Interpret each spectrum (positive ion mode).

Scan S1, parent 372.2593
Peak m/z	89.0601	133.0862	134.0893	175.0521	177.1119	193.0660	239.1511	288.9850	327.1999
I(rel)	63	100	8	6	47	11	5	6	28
C16H38NO8+; most likely C16H34O8 as [M+NH4]+. No structure assigned. Class: Organooxygen compounds. Estimated probability 0.85. RT 168 s.
Fragment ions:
  89.0601 C4H9O2+
  133.0862 C6H13O3+
  177.1119 C8H17O4+
  327.1999 C14H31O8+ (loss of C2H7N)
Candidates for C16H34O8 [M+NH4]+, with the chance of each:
  CCOCCOCCOCCOCCOCCOCCOCCO: 0.30
  CCC(O)COCCOCCOCCOCCOCCOCCO: 0.05
  not listed: 0.65

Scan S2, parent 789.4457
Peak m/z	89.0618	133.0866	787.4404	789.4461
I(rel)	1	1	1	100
Best ion formula, uncertain: C34H70NaO18+. This scan alone may not settle the call. RT 228 s.

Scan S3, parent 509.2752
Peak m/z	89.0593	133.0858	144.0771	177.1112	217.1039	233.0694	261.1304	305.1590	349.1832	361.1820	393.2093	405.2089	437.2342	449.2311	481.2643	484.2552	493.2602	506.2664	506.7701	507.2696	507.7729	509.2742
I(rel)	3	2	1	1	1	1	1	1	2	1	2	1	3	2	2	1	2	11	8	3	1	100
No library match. No formula scored well. Small ions: 133.0858 C6H13O3+, 89.0593 C4H9O2+. Often a marker: 133.0858 (polyethylene glycol unit), 89.0593 (polyethylene glycol unit); isomers are possible. RT 232 s.

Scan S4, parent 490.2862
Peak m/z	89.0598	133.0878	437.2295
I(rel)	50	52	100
Best ion formula, uncertain: C20H44NO12+. This scan alone may not settle the call. Estimated probability 0.76. RT 196 s.
Fragment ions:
  89.0598 C4H9O2+

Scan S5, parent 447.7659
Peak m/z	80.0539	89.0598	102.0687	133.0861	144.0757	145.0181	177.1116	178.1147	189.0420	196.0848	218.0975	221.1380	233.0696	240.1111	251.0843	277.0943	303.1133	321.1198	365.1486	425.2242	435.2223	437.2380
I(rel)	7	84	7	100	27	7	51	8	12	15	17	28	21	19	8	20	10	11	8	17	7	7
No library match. No formula scored well. Small ions: 133.0861 C6H13O3+, 89.0598 C4H9O2+. Often a marker: 133.0861 (polyethylene glycol unit), 89.0598 (polyethylene glycol unit); isomers are possible. RT 234 s.

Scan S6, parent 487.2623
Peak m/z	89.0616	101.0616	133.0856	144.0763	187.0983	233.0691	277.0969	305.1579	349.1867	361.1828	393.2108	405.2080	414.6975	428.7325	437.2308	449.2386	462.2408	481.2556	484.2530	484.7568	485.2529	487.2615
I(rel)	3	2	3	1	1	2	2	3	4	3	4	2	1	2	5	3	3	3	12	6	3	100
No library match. No formula scored well. Small ions: 144.0763 C5H10N3O2+, 133.0856 C6H13O3+. Often a marker: 133.0856 (polyethylene glycol unit); isomers are possible. RT 230 s.

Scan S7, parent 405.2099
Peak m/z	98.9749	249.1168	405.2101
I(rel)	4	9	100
Ion formula C17H34NaO9+; adduct and structure open. Another ion of the same compound would help confirm this. RT 193 s.

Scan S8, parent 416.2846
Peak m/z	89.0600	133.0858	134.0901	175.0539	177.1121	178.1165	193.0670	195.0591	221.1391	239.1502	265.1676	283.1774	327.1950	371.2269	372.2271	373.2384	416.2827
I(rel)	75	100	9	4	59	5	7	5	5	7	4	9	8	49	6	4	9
C18H42NO9+; most likely C18H38O9 as [M+NH4]+. No structure assigned. Class: Organooxygen compounds. Estimated probability 0.83. RT 178 s.
Fragment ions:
  89.0600 C4H9O2+
  133.0858 C6H13O3+
  177.1121 C8H17O4+
  221.1391 C10H21O5+
  371.2269 C16H35O9+ (loss of C2H7N)
  416.2827 C18H42NO9+ precursor
Candidates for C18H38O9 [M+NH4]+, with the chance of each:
  3,6,9,12,15,18,21,24-octaoxahexacosan-1-ol, CCOCCOCCOCCOCCOCCOCCOCCOCCO: 0.41
  not listed: 0.59

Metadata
Source given for the study: Marine Sediment
Mass spectrometer: impact
Study design: Marine reef sediment samples were extracted with methanol and profiled by untargeted LC-MS/MS for a molecular networking survey. No experimental treatment groups are defined; samples are environmental sediments with solvent blanks and standard mixes.
Extract: 50% methanol
Method: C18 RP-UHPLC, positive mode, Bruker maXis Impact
Material: marine reef sediment
Data set: SEED Sediment Samples Dec 2018
